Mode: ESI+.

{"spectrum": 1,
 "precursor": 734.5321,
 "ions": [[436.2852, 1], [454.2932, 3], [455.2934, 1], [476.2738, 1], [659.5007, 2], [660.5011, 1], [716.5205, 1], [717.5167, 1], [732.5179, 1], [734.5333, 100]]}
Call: Tentative composition C44H73NNaO6+. A better scan would help confirm this. Elutes at 587 s.

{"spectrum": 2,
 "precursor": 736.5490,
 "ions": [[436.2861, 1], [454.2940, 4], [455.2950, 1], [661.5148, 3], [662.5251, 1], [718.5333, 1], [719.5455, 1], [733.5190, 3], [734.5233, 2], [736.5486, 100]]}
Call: Likely formula C44H75NO6 ([M+Na]+, ion C44H75NNaO6+). Elutes at 614 s.

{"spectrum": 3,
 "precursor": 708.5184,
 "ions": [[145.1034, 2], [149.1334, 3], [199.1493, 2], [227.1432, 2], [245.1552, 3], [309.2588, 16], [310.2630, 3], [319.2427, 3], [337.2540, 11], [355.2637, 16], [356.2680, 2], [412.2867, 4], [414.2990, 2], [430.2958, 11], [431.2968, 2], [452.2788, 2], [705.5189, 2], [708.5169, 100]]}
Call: By mass alone: 149.1334 C11H17+, 145.1034 C11H13+. Elutes at 595 s.

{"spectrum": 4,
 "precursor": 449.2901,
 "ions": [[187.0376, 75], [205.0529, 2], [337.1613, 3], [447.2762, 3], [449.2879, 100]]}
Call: Tentative composition C24H42NaO6+. Another ion of the same compound would help confirm this. Estimated probability 0.64. Elutes at 593 s.

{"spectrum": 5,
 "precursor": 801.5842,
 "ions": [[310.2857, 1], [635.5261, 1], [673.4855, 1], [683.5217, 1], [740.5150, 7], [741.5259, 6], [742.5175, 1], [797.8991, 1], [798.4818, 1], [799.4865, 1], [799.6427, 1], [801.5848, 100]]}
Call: Tentative composition C46H82NaO9+. Another ion of the same compound would help confirm this. Elutes at 627 s.

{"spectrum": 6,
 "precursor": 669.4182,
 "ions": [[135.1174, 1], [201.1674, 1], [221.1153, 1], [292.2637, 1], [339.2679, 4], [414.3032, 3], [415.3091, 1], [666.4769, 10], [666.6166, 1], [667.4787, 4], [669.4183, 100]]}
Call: Tentative composition C34H62NaO11+. Another ion of the same compound would help confirm this. Elutes at 595 s.

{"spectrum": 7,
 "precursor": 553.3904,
 "ions": [[263.1985, 7, "C15H28NaO2+"], [313.1818, 100, "C15H30NaO3S+"], [314.1852, 20], [315.1798, 5], [550.6316, 2], [553.3898, 48, "precursor"]]}
Call: Likely formula C30H58O5S ([M+Na]+, ion C30H58NaO5S+). Estimated probability 0.71. Elutes at 591 s.
Chance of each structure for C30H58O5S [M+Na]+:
Didodecyl 3,3'-sulphinylbispropionate, CCCCCCCCCCCCOC(=O)CC[S+]([O-])CCC(=O)OCCCCCCCCCCCC, p=0.37
none of these, p=0.63

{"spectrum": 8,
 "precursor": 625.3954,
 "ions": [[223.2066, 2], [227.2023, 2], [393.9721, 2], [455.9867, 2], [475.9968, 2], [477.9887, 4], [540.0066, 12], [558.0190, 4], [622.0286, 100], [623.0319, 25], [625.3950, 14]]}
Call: Tentative composition C34H57O10+. This spectrum alone may not be enough to confirm it. Some main peaks are unassigned, so the spectrum may be mixed. Elutes at 576 s.

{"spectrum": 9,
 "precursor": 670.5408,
 "ions": [[76.0404, 6, "C2H6NO2+"], [135.1166, 5], [158.0826, 12, "C7H12NO3+"], [201.1651, 17, "C15H21+"], [213.1640, 5, "C16H21+"], [215.1801, 8, "C16H23+"], [229.1551, 6], [229.1935, 6], [243.1772, 8, "C17H23O+"], [243.2117, 7, "C18H27+"], [304.1910, 6, "C18H26NO3+"], [306.2029, 6], [318.2093, 9, "C19H28NO3+"], [321.2595, 17, "C24H33+"], [339.2699, 43, "C24H35O+"], [340.2704, 7], [414.3016, 100, "C26H40NO3+"], [415.3045, 27]]}
Call: Tentatively CCCCCCCCCCCCCCCC(=O)OC1CCC2(C)C(CCC3C2CC(O)C2(C)C(C(C)CCC(=O)NCC(=O)O)CCC32)C1 or a related isomer (C42H73NO6, [M+H-H2O]+). Estimated probability 0.55. Elutes at 602 s.
Chance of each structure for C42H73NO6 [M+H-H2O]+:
CCCCCCCCCCCCCCCC(=O)OC1CCC2(C)C(CCC3C2CC(O)C2(C)C(C(C)CCC(=O)NCC(=O)O)CCC32)C1, p=0.55
none of these, p=0.45

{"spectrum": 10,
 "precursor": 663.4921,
 "ions": [[128.0334, 3, "C3H7NNaO3+"], [334.2372, 2, "C18H33NNaO3+"], [403.2604, 2, "C21H36N2NaO4+"], [421.2690, 14, "C21H38N2NaO5+"], [422.2709, 3], [435.2854, 1, "C22H40N2NaO5+"], [530.4488, 1], [558.4538, 2], [576.4611, 12, "C33H63NNaO5+"], [577.4622, 4], [578.4666, 1], [601.4919, 1, "C35H66N2NaO4+"], [625.4185, 1], [627.4366, 1], [645.4798, 3], [646.4883, 2], [660.5244, 1], [663.4927, 100, "precursor"]]}
Call: Tentatively Topostin D (D640), CCCCCCCCCCCCCC(CC(=O)NCC(=O)NC(CO)C(=O)O)OC(=O)CCCCCCCCCCCC(C)C or a related isomer (C36H68N2O7, [M+Na]+). Class: Carboxylic acids and derivatives. Estimated probability 0.52. Elutes at 590 s.
Chance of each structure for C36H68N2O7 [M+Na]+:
CC(C)CCCCCCCCCCCC(=O)OC(CCCCCCCCCCC(C)C)CC(=O)NCC(=O)NC(CO)C(=O)O, p=0.30
Topostin D (D640), CCCCCCCCCCCCCC(CC(=O)NCC(=O)NC(CO)C(=O)O)OC(=O)CCCCCCCCCCCC(C)C, p=0.11
NAGlySer 15:0/16:0, CCCCCCCCCCCCCCC(=O)OC(CCCCCCCC)CCCCCCC(=O)NCC(=O)NC(CO)C(=O)O, p=0.04
CC(C)CCCCCCCCCCCC(CC(=O)NCC(=O)NC(CO)C(=O)O)OC(=O)CCCCCCCCCCC(C)C (in silico), p=0.03
none of these, p=0.52

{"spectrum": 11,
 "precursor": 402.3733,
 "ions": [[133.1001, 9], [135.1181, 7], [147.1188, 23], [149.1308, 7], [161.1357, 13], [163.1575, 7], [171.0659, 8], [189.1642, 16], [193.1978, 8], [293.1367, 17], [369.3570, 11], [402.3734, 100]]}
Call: The ion is C27H48NO+. Elutes at 607 s.

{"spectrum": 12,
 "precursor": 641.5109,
 "ions": [[106.0519, 27], [145.0622, 64, "C5H9N2O3+"], [163.0721, 12, "C5H11N2O4+"], [237.2224, 100, "C16H29O+"], [238.2273, 21], [266.2495, 55, "C17H32NO+"], [267.2531, 20], [294.2438, 64, "C18H32NO2+"], [295.2484, 10], [312.2554, 25, "C18H34NO3+"], [381.2755, 31], [399.2863, 28, "C21H39N2O5+"], [400.2876, 10], [601.4194, 7], [602.4210, 12], [603.4323, 21], [605.4490, 10], [623.4947, 8]]}
Call: Likely formula C36H68N2O7 ([M+H]+, ion C36H69N2O7+). Class: Carboxylic acids and derivatives. Estimated probability 0.98. Elutes at 589 s.
Chance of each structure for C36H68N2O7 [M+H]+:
Topostin D (D640), CCCCCCCCCCCCCC(CC(=O)NCC(=O)NC(CO)C(=O)O)OC(=O)CCCCCCCCCCCC(C)C, p=0.21
CC(C)CCCCCCCCCCCC(=O)OC(CCCCCCCCCCC(C)C)CC(=O)NCC(=O)NC(CO)C(=O)O, p=0.20
NAGlySer 15:0/16:0, CCCCCCCCCCCCCCC(=O)OC(CCCCCCCC)CCCCCCC(=O)NCC(=O)NC(CO)C(=O)O, p=0.13
none of these, p=0.46

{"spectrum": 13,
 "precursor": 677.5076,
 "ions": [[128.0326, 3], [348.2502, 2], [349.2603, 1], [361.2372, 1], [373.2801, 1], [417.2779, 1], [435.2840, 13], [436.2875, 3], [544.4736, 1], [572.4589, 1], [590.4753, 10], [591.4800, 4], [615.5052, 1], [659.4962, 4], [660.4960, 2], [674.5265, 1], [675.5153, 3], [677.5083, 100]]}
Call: Tentative composition C37H70N2NaO7+. A better scan would help confirm this. Elutes at 601 s.

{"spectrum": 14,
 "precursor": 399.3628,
 "ions": [[97.0666, 56, "C6H9O+"], [109.0663, 100, "C7H9O+"], [110.0688, 12], [121.1040, 7], [123.0820, 22, "C8H11O+"], [133.1005, 5], [135.1182, 9, "C10H15+"], [149.1337, 6, "C11H17+"], [159.1174, 10, "C12H15+"], [161.1310, 6], [163.1135, 8, "C11H15O+"], [163.1487, 8, "C12H19+"], [171.1174, 7, "C13H15+"], [177.1300, 5], [187.1507, 6, "C14H19+"], [241.1932, 8], [381.3521, 15, "C28H45+"], [399.3629, 55, "precursor"]]}
Call: [M+H]+ of C28H46O; best candidate, uncertain: campest-4-en-3-one, CC(C)C(C)CCC(C)C1CCC2C3CCC4=CC(=O)CCC4(C)C3CCC12C. Estimated probability 0.67. Elutes at 617 s.
Chance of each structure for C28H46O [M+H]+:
campest-4-en-3-one, CC(C)C(C)CCC(C)C1CCC2C3CCC4=CC(=O)CCC4(C)C3CCC12C, p=0.67
CCC(C)CCCC(C)C1CCC2C3CCC4=CC(=O)CCC4(C)C3CCC12C, p=0.03
none of these, p=0.30

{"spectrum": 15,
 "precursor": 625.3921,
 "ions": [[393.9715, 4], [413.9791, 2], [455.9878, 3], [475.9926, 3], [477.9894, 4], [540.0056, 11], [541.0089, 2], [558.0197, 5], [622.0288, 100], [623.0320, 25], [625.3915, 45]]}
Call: The ion is C32H58NaO10+. Another ion of the same compound would help confirm this. Some main peaks are unassigned, so the spectrum may be mixed. Elutes at 626 s.

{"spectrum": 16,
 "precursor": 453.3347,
 "ions": [[187.0376, 100, "C9H8NaO3+"], [188.0416, 10], [205.0471, 3], [450.2899, 9], [453.3336, 13, "precursor"]]}
Call: Tentative composition C28H46NaO3+. Estimated probability 0.58. Elutes at 593 s.
Chance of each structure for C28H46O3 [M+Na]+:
Cc1c(O)cc2c(c1C=O)OC(C)(CCCC(C)CCCC(C)CCCC(C)C)CC2, p=0.11
Cc1cc(O)c(C=O)c2c1OC(C)(CCCC(C)CCCC(C)CCCC(C)C)CC2, p=0.10
CC(=O)c1c(O)ccc2c1OC(C)(CCCC(C)CCCC(C)CCCC(C)C)CC2, p=0.06
CC(=O)c1cc2c(cc1O)OC(C)(CCCC(C)CCCC(C)CCCC(C)C)CC2, p=0.04
none of these, p=0.69

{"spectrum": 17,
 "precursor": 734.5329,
 "ions": [[454.2938, 3, "C26H41NNaO4+"], [455.3024, 1, "C26H42NNaO4+•"], [476.2745, 1], [659.5052, 3, "C42H68NaO4+"], [660.5057, 1], [716.5281, 1, "C44H71NNaO5+"], [717.5261, 1], [731.5469, 1], [732.5120, 1], [734.5330, 100, "precursor"]]}
Call: Likely formula C44H73NO6 ([M+Na]+, ion C44H73NNaO6+). Class: Steroids and steroid derivatives. Estimated probability 0.89. Elutes at 588 s.
Chance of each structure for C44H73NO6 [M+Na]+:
CCCCCC=CCC=CCCCCCCCC(=O)OC1CCC2(C)C(CCC3C2CC(O)C2(C)C(C(C)CCC(=O)NCC(=O)O)CCC32)C1, p=0.48
CCCCCC=CCC=CCCCCCCCC(=O)OC1CCC2(C)C(C1)CC(O)C1C2CCC2(C)C(C(C)CCC(=O)NCC(=O)O)CCC12 (in silico), p=0.07
none of these, p=0.45

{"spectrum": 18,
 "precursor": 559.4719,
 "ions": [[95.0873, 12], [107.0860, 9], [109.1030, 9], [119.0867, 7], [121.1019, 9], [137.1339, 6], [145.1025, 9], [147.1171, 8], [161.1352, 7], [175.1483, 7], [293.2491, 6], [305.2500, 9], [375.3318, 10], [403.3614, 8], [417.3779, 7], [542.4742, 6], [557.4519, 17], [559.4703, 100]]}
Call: By mass alone: 145.1025 C11H13+, 137.1339 C10H17+, 121.1019 C9H13+, 119.0867 C9H11+, 109.1030 C8H13+, 107.0860 C8H11+, 95.0873 C7H11+. Elutes at 578 s.

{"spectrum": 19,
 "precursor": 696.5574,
 "ions": [[149.1342, 5, "C11H17+"], [158.0826, 14, "C7H12NO3+"], [161.1344, 5, "C12H17+"], [175.1504, 5, "C13H19+"], [201.1650, 13, "C15H21+"], [215.1804, 13, "C16H23+"], [229.1604, 5, "C16H21O+"], [229.1943, 6], [243.1753, 5, "C17H23O+"], [243.2119, 5, "C18H27+"], [318.2067, 4], [321.2597, 12, "C24H33+"], [339.2699, 31, "C24H35O+"], [340.2706, 6], [414.3007, 100, "C26H40NO3+"], [415.3046, 28], [416.3059, 4], [669.4783, 7]]}
Call: Tentative composition C44H74NO5+. Estimated probability 0.81. Elutes at 601 s.

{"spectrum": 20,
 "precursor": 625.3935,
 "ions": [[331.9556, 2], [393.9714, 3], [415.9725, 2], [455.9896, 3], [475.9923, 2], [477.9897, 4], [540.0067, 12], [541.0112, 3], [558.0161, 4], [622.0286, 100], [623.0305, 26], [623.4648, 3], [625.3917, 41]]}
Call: Tentative composition C32H58NaO10+. Another ion of the same compound would help confirm this. Some main peaks are unassigned, so the spectrum may be mixed. Elutes at 622 s.

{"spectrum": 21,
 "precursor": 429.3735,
 "ions": [[109.1022, 4], [149.0980, 10, "C10H13O+"], [163.1125, 17, "C11H15O+"], [164.1174, 4], [165.0925, 100, "C10H13O2+"], [166.0948, 14], [173.1340, 4], [175.1116, 9], [176.0862, 3], [177.0926, 20, "C11H13O2+"], [177.1292, 5, "C12H17O+"], [187.1138, 5, "C13H15O+"], [191.1066, 18], [205.1244, 13, "C13H17O2+"], [219.1379, 8], [233.1553, 5, "C15H21O2+"], [427.3016, 7], [429.3758, 8, "precursor"]]}
Call: Likely formula C29H48O2 ([M+H]+, ion C29H49O2+). Class: Prenol lipids. Estimated probability 0.72. Elutes at 586 s.
Chance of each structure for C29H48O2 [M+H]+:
C=C(C)CCCC(C)CCCC(C)CCCC1(C)CCc2c(C)c(O)c(C)c(C)c2O1, p=0.30
C=C(C)C(CCC(C)CCCC(C)C)CCC1(C)CCc2c(C)c(O)c(C)c(C)c2O1, p=0.03
none of these, p=0.67

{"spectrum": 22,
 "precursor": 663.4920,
 "ions": [[128.0350, 2, "C5H6NO3+"], [334.2370, 3, "C18H33NNaO3+"], [403.2589, 2, "C21H36N2NaO4+"], [421.2675, 11], [422.2771, 3], [435.2888, 2, "C22H40N2NaO5+"], [436.2904, 1], [558.4521, 1], [576.4605, 13, "C33H63NNaO5+"], [577.4609, 4], [623.4006, 1], [625.4198, 5], [626.4203, 3], [645.4828, 4, "C36H66N2NaO6+"], [646.4739, 1, "C36H65NNaO7+"], [660.5186, 1], [661.4611, 1], [663.4916, 100, "precursor"]]}
Call: Tentatively Topostin D (D640), CCCCCCCCCCCCCC(CC(=O)NCC(=O)NC(CO)C(=O)O)OC(=O)CCCCCCCCCCCC(C)C or a related isomer (C36H68N2O7, [M+Na]+). Estimated probability 0.52. Elutes at 586 s.
Chance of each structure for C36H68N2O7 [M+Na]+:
CC(C)CCCCCCCCCCCC(=O)OC(CCCCCCCCCCC(C)C)CC(=O)NCC(=O)NC(CO)C(=O)O, p=0.30
Topostin D (D640), CCCCCCCCCCCCCC(CC(=O)NCC(=O)NC(CO)C(=O)O)OC(=O)CCCCCCCCCCCC(C)C, p=0.11
NAGlySer 15:0/16:0, CCCCCCCCCCCCCCC(=O)OC(CCCCCCCC)CCCCCCC(=O)NCC(=O)NC(CO)C(=O)O, p=0.04
CC(C)CCCCCCCCCCCC(CC(=O)NCC(=O)NC(CO)C(=O)O)OC(=O)CCCCCCCCCCC(C)C (in silico), p=0.03
none of these, p=0.52

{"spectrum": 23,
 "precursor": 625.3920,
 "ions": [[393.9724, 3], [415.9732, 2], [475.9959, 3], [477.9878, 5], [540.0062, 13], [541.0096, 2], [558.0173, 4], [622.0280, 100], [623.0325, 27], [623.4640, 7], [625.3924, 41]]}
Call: Tentative composition C32H58NaO10+. Another ion of the same compound would help confirm this. Some main peaks are unassigned, so the spectrum may be mixed. Elutes at 620 s.

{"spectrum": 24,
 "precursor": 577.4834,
 "ions": [[81.0722, 29], [95.0864, 56, "C7H11+"], [107.0859, 31, "C8H11+"], [109.1034, 46], [121.1034, 34], [133.1021, 31, "C10H13+"], [135.1158, 28], [149.1333, 49, "C11H17+"], [163.1483, 34, "C12H19+"], [264.2689, 31], [279.2335, 40], [293.2498, 34, "C19H33O2+"], [295.2235, 35], [543.4802, 28], [559.4715, 100, "C34H64NaO4+"], [560.4768, 29], [561.4845, 68], [575.4667, 63]]}
Call: Tentative composition C34H66NaO5+. A better scan would help confirm this. Estimated probability 0.57. Elutes at 575 s.

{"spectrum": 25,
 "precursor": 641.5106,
 "ions": [[106.0517, 27, "C3H8NO3+"], [145.0621, 46, "C5H9N2O3+"], [163.0726, 10, "C5H11N2O4+"], [237.2229, 100, "C16H29O+"], [238.2248, 20], [251.2366, 12], [266.2501, 63, "C17H32NO+"], [267.2540, 13], [294.2433, 77, "C18H32NO2+"], [295.2487, 15], [312.2547, 24, "C18H34NO3+"], [313.2566, 8], [381.2749, 32], [382.2798, 12], [399.2854, 26], [602.4230, 10], [603.4365, 15], [605.4503, 8]]}
Call: Likely formula C36H68N2O7 ([M+H]+, ion C36H69N2O7+). Estimated probability 0.99. Elutes at 590 s.
Chance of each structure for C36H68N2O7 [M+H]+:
Topostin D (D640), CCCCCCCCCCCCCC(CC(=O)NCC(=O)NC(CO)C(=O)O)OC(=O)CCCCCCCCCCCC(C)C, p=0.21
CC(C)CCCCCCCCCCCC(=O)OC(CCCCCCCCCCC(C)C)CC(=O)NCC(=O)NC(CO)C(=O)O, p=0.20
NAGlySer 15:0/16:0, CCCCCCCCCCCCCCC(=O)OC(CCCCCCCC)CCCCCCC(=O)NCC(=O)NC(CO)C(=O)O, p=0.13
none of these, p=0.46

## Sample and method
Source: Homo sapiens
Mass spectrometer: maXis
Preparation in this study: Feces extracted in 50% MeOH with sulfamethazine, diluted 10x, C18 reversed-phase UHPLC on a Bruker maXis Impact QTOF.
Sample metadata: material: feces; extract: 50% methanol; treatment: with buffer; clinical group: HIV infection with opioid and methamphetamine addiction; method: C18 RP-UHPLC, Bruker maXis Impact
Dataset: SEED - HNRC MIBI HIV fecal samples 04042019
